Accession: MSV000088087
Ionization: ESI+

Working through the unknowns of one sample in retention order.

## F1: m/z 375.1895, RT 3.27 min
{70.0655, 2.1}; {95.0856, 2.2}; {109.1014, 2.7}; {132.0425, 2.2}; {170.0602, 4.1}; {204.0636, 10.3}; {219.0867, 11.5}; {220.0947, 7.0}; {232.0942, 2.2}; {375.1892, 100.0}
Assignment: Tentative composition C18H28N2NaO5+. This ion alone may not settle the call. Confidence 0.66.
Assigned peaks: 375.1892 = C18H28N2NaO5+ precursor; 232.0942 = C11H15NNaO3+ (loss of C7H13NO2); 220.0947 = C10H15NNaO3+ (loss of C8H13NO2); 219.0867 = C10H14NNaO3+•; 204.0636 = C9H11NNaO3+ (loss of C9H17NO2); 170.0602 = C11H8NO+; 132.0425 = C6H7NNaO+; 109.1014 = C8H13+; 95.0856 = C7H11+; 70.0655 = C4H8N+

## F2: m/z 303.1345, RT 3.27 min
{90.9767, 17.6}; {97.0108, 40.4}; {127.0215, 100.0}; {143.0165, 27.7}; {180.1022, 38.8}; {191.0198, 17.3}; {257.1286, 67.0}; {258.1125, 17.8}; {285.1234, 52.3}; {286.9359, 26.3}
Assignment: Tentative composition C16H19N2O4+. A better scan would help confirm this. Some main peaks are unassigned, so the spectrum may be mixed.

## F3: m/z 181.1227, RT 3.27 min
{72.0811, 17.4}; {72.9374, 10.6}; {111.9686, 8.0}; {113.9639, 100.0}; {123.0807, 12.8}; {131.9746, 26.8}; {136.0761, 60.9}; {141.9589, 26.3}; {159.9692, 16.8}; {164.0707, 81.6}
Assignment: Likely formula C11H16O2 ([M+H]+, ion C11H17O2+). Some main peaks are unassigned, so the spectrum may be mixed.

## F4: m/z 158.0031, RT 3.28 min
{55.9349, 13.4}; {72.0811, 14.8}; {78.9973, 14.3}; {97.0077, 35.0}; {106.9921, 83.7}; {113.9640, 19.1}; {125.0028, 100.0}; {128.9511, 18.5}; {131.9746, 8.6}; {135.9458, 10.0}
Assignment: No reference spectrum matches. No formula scored well.

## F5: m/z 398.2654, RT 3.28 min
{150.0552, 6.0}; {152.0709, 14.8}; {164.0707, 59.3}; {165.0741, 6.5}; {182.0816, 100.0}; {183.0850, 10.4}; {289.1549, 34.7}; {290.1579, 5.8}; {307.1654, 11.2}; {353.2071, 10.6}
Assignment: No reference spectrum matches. Formula candidates: C20H36N3O5+ (score 0.20, explains 74%). Mass differences fit C2H7N to 353.2071. By mass alone: 152.0709 C8H10NO2+.

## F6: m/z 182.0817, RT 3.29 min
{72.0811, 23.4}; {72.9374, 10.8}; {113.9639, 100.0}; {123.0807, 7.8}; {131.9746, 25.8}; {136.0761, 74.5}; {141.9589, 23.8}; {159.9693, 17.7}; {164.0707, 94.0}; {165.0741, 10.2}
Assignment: Tentative composition C9H12NO3+.

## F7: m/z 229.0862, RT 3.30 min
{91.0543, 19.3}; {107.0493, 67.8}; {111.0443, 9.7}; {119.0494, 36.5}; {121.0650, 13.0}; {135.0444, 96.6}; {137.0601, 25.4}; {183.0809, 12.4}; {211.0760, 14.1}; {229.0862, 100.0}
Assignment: [M+H]+ of C14H12O3, probably O=C1C=C(C=Cc2ccc(O)cc2)C=C(O)C1. Class: Stilbenes. Confidence 0.73.
Ranked candidates for C14H12O3 [M+H]+: O=C1C=C(C=Cc2ccc(O)cc2)C=C(O)C1 73%; not listed 27%
Assigned peaks: 229.0862 = C14H13O3+ precursor; 211.0760 = C14H11O2+ (loss of H2O); 183.0809 = C13H11O+ (loss of CH2O2); 137.0601 = C8H9O2+ (*C=CC1=CC(=O)CC(O)=C1); 135.0444 = C8H7O2+ (*C=CC1=CC(=O)CC(O)=C1); 121.0650 = C8H9O+ (*C=Cc1ccc(O)cc1); 119.0494 = C8H7O+ (*C=Cc1ccc(O)cc1); 111.0443 = C6H7O2+ (*C1=CC(=O)CC(O)=C1); 107.0493 = C7H7O+ (loss of C7H6O2); 91.0543 = C7H7+ benzyl/tropylium

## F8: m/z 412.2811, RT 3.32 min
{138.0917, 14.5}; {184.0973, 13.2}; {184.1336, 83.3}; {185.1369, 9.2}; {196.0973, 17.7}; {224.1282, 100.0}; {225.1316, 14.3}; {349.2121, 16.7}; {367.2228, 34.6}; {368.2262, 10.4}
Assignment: Likely formula C21H34N2O5 ([M+NH4]+, ion C21H38N3O5+). Confidence 0.82.
Assigned peaks: 367.2228 = C19H31N2O5+ (loss of C2H7N); 349.2121 = C19H29N2O4+ (loss of C2H9NO); 224.1282 = C12H18NO3+ (loss of C9H20N2O2); 196.0973 = C10H14NO3+; 184.1336 = C10H18NO2+; 184.0973 = C9H14NO3+; 138.0917 = C8H12NO+

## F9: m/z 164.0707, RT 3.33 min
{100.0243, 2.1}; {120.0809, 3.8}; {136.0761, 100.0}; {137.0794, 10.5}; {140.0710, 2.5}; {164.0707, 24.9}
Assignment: Composition C9H10NO2+; not identified further. A better scan would help confirm this. Confidence 0.98.
Assigned peaks: 164.0707 = C9H10NO2+ precursor; 136.0761 = C8H10NO+ (loss of CO)

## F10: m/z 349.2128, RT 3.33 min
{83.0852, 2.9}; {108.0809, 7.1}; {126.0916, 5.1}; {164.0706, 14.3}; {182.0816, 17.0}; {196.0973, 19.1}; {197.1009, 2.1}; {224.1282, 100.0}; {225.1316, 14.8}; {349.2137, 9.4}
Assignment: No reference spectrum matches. Formula candidates: C19H29N2O4+ (score 0.53, explains 86%). If right, neutral C19H28N2O4, [M+H]+. Assuming C19H29N2O4+: main product ions: 224.1282 C12H18NO3+, 196.0973 C10H14NO3+, 182.0816 C9H12NO3+, 164.0706 C9H10NO2+, 126.0916 C7H12NO+, 108.0809 C7H10N+.

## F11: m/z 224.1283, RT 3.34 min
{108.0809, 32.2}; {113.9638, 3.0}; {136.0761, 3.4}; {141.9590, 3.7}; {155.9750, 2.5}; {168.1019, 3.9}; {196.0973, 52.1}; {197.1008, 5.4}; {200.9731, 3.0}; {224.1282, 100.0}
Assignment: Tentative composition C12H18NO3+. Confidence 0.62.
Assigned peaks: 224.1282 = C12H18NO3+ precursor; 196.0973 = C10H14NO3+ (loss of C2H4); 168.1019 = C9H14NO2+ (loss of C3H4O); 136.0761 = C8H10NO+ (loss of C4H8O2); 108.0809 = C7H10N+ (loss of C5H8O3)

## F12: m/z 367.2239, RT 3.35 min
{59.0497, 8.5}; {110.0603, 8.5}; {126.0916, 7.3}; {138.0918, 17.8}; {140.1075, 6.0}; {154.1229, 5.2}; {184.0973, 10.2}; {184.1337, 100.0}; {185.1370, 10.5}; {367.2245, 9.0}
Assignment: Tentative composition C19H31N2O5+. A better scan would help confirm this. Confidence 0.71.
Assigned peaks: 367.2245 = C19H31N2O5+ precursor; 184.1337 = C10H18NO2+ (loss of C9H13NO3); 184.0973 = C9H14NO3+ (loss of C10H17NO2); 154.1229 = C9H16NO+; 140.1075 = C8H14NO+; 138.0918 = C8H12NO+; 126.0916 = C7H12NO+; 110.0603 = C6H8NO+; 59.0497 = C3H7O+

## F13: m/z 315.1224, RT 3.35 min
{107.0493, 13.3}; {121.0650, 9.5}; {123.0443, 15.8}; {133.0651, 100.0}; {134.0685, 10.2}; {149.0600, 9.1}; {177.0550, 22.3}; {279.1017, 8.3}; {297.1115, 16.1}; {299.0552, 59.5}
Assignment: Likely formula C18H18O5 ([M+H]+, ion C18H19O5+). Confidence 0.81.
Ranked candidates for C18H18O5 [M+H]+: 5-Hydroxyenterolactone, O=C1OCC(Cc2cccc(O)c2)C1Cc1cc(O)cc(O)c1 15%; 4'-Hydroxyenterolactone, O=C1OCC(Cc2ccc(O)c(O)c2)C1Cc1cccc(O)c1 9%; 6-Hydroxyenterolactone, O=C1OCC(Cc2cccc(O)c2)C1Cc1cc(O)ccc1O 7%; 4-Hydroxyenterolactone, O=C1OCC(Cc2cccc(O)c2)C1Cc1ccc(O)c(O)c1 5%; 7-Hydroxyenterolactone, O=C1OCC(Cc2cccc(O)c2)C1C(O)c1cccc(O)c1 4%; not listed 60%
Assigned peaks: 279.1017 = C18H15O3+ (loss of 2 H2O); 177.0550 = C10H9O3+ (loss of C8H10O2); 149.0600 = C9H9O2+ (loss of C9H10O3); 133.0651 = C9H9O+ (loss of C9H10O4); 123.0443 = C7H7O2+ (loss of C11H12O3); 121.0650 = C8H9O+ (loss of C10H10O4); 107.0493 = C7H7O+

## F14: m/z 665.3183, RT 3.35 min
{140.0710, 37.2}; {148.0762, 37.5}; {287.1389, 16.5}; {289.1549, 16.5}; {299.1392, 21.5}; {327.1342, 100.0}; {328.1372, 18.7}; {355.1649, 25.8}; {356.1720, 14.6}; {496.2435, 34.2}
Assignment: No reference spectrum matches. No formula scored well. By mass alone: 140.0710 C7H10NO2+.

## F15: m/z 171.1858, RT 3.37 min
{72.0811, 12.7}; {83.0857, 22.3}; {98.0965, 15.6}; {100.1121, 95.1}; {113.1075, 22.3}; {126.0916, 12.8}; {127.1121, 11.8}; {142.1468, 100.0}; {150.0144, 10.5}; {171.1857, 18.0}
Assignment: Likely formula C10H22N2 ([M+H]+, ion C10H23N2+). Confidence 0.84.
Assigned peaks: 171.1857 = C10H23N2+ precursor; 113.1075 = C6H13N2+ (loss of C4H10); 100.1121 = C6H14N+ (loss of C4H9N); 98.0965 = C6H12N+ (loss of C4H11N); 83.0857 = C6H11+ (loss of C4H12N2); 72.0811 = C4H10N+ (loss of C6H13N)

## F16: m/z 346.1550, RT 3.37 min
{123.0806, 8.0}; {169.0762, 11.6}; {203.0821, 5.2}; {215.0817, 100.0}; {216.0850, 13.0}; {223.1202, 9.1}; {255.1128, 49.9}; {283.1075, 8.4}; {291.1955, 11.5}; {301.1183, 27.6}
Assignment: Tentative composition C21H20N3O2+. Confidence 0.65.
Ranked candidates for C21H19N3O2 [M+H]+: Cn1c2ccccc2c2cc(C(=O)NCCc3ccccc3)nc(O)c21 14%; not listed 86%
Assigned peaks: 255.1128 = C15H15N2O2+ (loss of C6H5N); 215.0817 = C12H11N2O2+ (loss of C9H9N); 203.0821 = C11H11N2O2+ (loss of C10H9N); 169.0762 = C11H9N2+ (loss of C10H11NO2); 123.0806 = C8H11O+

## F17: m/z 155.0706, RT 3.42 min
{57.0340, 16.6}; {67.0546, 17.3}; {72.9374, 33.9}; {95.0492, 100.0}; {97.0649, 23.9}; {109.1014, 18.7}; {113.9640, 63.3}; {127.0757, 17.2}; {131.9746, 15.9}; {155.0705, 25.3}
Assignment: Likely formula C8H10O3 ([M+H]+, ion C8H11O3+). Confidence 0.72.
Assigned peaks: 155.0705 = C8H11O3+ precursor; 127.0757 = C7H11O2+ (loss of CO); 97.0649 = C6H9O+ (loss of C2H2O2); 95.0492 = C6H7O+ (loss of C2H4O2); 67.0546 = C5H7+ (loss of C3H4O3); 57.0340 = C3H5O+ (loss of C5H6O2)

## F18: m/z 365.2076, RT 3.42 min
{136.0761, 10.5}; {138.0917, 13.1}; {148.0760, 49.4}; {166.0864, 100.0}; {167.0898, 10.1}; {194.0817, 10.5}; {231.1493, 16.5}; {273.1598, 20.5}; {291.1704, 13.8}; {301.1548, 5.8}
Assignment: Tentative composition C19H29N2O5+. Confidence 0.75.
Assigned peaks: 301.1548 = C17H21N2O3+ (loss of C2H8O2); 291.1704 = C16H23N2O3+ (loss of C3H6O2); 273.1598 = C16H21N2O2+ (loss of C3H8O3); 231.1493 = C14H19N2O+ (loss of C5H10O4); 194.0817 = C10H12NO3+ (loss of C9H17NO2); 166.0864 = C9H12NO2+ (loss of C10H17NO3); 148.0760 = C9H10NO+; 138.0917 = C8H12NO+; 136.0761 = C8H10NO+

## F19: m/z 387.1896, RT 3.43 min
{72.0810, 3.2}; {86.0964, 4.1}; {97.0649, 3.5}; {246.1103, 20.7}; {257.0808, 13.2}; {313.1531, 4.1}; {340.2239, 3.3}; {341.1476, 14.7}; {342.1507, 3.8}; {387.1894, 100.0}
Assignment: Tentative composition C19H28N2NaO5+. A better scan would help confirm this. Confidence 0.69.
Assigned peaks: 387.1894 = C19H28N2NaO5+ precursor; 341.1476 = C17H22N2NaO4+ (loss of C2H6O); 313.1531 = C16H22N2NaO3+ (loss of C3H6O2); 246.1103 = C12H17NNaO3+ (loss of C7H11NO2); 97.0649 = C6H9O+; 86.0964 = C5H12N+; 72.0810 = C4H10N+

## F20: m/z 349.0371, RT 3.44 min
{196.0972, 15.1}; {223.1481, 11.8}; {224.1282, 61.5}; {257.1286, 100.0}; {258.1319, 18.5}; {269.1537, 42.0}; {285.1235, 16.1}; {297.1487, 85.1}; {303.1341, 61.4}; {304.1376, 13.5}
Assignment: Composition C12H14KN4O4S+; not identified further. This ion alone may not settle the call. Some main peaks are unassigned, so the spectrum may be mixed.

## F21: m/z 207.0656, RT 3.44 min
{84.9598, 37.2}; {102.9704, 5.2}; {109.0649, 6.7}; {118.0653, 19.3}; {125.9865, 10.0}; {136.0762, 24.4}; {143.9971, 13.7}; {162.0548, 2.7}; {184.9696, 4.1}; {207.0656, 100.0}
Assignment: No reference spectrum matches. No formula scored well. By mass alone: 109.0649 C7H9O+.

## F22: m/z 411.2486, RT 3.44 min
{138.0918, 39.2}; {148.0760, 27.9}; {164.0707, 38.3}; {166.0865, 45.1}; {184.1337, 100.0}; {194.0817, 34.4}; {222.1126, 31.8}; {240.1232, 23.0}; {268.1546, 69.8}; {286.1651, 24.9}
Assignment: Tentative composition C21H35N2O6+. Confidence 0.59.
Assigned peaks: 286.1651 = C14H24NO5+ (loss of C7H11NO); 268.1546 = C14H22NO4+ (loss of C7H13NO2); 240.1232 = C12H18NO4+ (loss of C9H17NO2); 222.1126 = C12H16NO3+ (loss of C9H19NO3); 194.0817 = C10H12NO3+; 184.1337 = C10H18NO2+; 166.0865 = C9H12NO2+; 164.0707 = C9H10NO2+; 148.0760 = C9H10NO+; 138.0918 = C8H12NO+

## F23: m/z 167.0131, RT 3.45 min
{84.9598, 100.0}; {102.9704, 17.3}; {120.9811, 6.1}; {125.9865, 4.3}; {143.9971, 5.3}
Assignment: Reads as inorganic or metal-containing ion. Confidence 0.80.

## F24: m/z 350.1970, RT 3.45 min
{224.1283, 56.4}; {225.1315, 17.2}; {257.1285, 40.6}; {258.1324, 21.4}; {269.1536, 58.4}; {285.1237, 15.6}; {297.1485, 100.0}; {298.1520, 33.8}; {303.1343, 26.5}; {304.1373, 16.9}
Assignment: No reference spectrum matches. Formula candidates: C19H28NO5+ (score 0.19, explains 49%).

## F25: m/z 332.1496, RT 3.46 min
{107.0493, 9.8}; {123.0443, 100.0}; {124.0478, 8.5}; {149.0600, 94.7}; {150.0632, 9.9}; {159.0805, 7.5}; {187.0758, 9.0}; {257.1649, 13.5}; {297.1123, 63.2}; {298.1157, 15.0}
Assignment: Likely formula C18H18O5 ([M+NH4]+, ion C18H22NO5+). Class: Furanoid lignans. Confidence 1.00.
Ranked candidates for C18H18O5 [M+NH4]+: 4'-Hydroxyenterolactone, O=C1OCC(Cc2ccc(O)c(O)c2)C1Cc1cccc(O)c1 17%; 4-Hydroxyenterolactone, O=C1OCC(Cc2cccc(O)c2)C1Cc1ccc(O)c(O)c1 5%; 2'-Hydroxyenterolactone, O=C1OCC(Cc2cccc(O)c2O)C1Cc1cccc(O)c1 4%; not listed 74%
Assigned peaks: 297.1123 = C18H17O4+ (loss of H2O + NH3); 187.0758 = C12H11O2+ (loss of C6H11NO3); 159.0805 = C11H11O+ (loss of C7H11NO4); 149.0600 = C9H9O2+ (loss of C9H13NO3); 123.0443 = C7H7O2+; 107.0493 = C7H7O+

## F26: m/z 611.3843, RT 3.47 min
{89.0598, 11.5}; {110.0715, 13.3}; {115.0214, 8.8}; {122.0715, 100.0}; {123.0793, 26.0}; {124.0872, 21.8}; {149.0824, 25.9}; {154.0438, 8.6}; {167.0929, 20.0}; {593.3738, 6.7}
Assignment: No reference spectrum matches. Formula candidates: C31H55N4O6S+ (score 0.39, explains 96%). By mass alone: 167.0929 C7H11N4O+, 149.0824 C7H9N4+, 124.0872 C6H10N3+, 122.0715 C6H8N3+, 110.0715 C5H8N3+, 89.0598 C4H9O2+.

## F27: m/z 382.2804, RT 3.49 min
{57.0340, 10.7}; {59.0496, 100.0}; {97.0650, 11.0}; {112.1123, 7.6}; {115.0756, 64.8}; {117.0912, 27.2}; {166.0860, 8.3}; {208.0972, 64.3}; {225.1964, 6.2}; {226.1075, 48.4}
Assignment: Likely formula C18H36O7 ([M+NH4]+, ion C18H40NO7+). Class: Organooxygen compounds. Confidence 0.90.
Assigned peaks: 166.0860 = C9H12NO2+; 117.0912 = C6H13O2+; 115.0756 = C6H11O2+; 97.0650 = C6H9O+; 59.0496 = C3H7O+; 57.0340 = C3H5O+

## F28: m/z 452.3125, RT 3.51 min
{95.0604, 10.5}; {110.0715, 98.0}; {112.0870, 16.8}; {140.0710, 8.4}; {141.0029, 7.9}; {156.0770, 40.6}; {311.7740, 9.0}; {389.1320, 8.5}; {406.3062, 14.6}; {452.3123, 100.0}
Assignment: Likely formula C24H41N3O5 ([M+H]+, ion C24H42N3O5+). Confidence 0.71.
Ranked candidates for C24H41N3O5 [M+H]+: O=C(O)CCCCCCCCCCCCCCCCC(=O)NC(Cc1cnc[nH]1)C(=O)O (in silico) 22%; not listed 78%
Assigned peaks: 452.3123 = C24H42N3O5+ precursor; 406.3062 = C23H40N3O3+ (loss of CH2O2); 156.0770 = C6H10N3O2+; 140.0710 = C7H10NO2+; 112.0870 = C5H10N3+; 110.0715 = C5H8N3+; 95.0604 = C5H7N2+

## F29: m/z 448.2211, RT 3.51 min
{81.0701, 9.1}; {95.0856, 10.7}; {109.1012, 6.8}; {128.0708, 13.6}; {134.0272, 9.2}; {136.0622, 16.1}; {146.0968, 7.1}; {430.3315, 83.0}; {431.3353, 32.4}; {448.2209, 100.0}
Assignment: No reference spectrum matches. No formula scored well. By mass alone: 146.0968 C10H12N+, 136.0622 C5H6N5+, 128.0708 C6H10NO2+, 109.1012 C8H13+, 95.0856 C7H11+, 81.0701 C6H9+.

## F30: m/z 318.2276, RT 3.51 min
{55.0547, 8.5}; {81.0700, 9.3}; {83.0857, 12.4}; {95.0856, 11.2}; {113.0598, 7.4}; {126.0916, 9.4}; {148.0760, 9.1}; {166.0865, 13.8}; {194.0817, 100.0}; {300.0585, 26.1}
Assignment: Tentative composition C16H32NO5+. This ion alone may not settle the call. Some main peaks are unassigned, so the spectrum may be mixed.

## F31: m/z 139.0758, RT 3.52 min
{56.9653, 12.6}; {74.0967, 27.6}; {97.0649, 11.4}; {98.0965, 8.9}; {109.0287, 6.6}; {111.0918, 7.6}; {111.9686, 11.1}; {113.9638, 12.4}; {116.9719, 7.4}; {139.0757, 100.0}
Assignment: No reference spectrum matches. No formula scored well. Mass differences fit C2H2O to 97.0649. By mass alone: 109.0287 C6H5O2+, 97.0649 C6H9O+, 74.0967 C4H12N+.

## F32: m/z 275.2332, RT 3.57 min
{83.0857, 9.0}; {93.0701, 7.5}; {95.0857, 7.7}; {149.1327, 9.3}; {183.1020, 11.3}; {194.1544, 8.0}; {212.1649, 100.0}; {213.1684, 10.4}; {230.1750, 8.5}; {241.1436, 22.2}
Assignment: Tentative composition C14H31N2O3+. A better scan would help confirm this. Confidence 0.84.
Assigned peaks: 230.1750 = C12H24NO3+ (loss of C2H7N); 212.1649 = C12H22NO2+ (loss of C2H9NO); 194.1544 = C12H20NO+ (loss of C2H11NO2); 149.1327 = C11H17+ (loss of C3H14N2O3); 95.0857 = C7H11+ (loss of C7H20N2O3); 93.0701 = C7H9+ (loss of C7H22N2O3); 83.0857 = C6H11+ (loss of C8H20N2O3)

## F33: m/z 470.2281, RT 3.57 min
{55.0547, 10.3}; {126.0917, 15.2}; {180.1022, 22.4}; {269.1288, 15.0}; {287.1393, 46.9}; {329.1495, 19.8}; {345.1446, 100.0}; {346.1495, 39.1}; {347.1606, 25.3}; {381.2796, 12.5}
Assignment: Tentative composition C25H32N3O6+. Confidence 0.67.
Assigned peaks: 347.1606 = C18H23N2O5+ (loss of C7H9NO); 345.1446 = C18H21N2O5+ (loss of C7H11NO); 329.1495 = C18H21N2O4+ (loss of C7H11NO2); 287.1393 = C16H19N2O3+ (loss of C9H13NO3); 269.1288 = C16H17N2O2+; 180.1022 = C10H14NO2+; 126.0917 = C7H12NO+; 55.0547 = C4H7+

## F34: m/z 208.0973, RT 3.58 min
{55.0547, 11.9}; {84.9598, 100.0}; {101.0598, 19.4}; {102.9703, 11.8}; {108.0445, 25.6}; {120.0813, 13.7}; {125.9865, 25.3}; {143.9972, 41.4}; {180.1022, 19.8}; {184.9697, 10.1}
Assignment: Likely calcium adduct ion: CaC5H18N3O3+. Confidence 0.67.
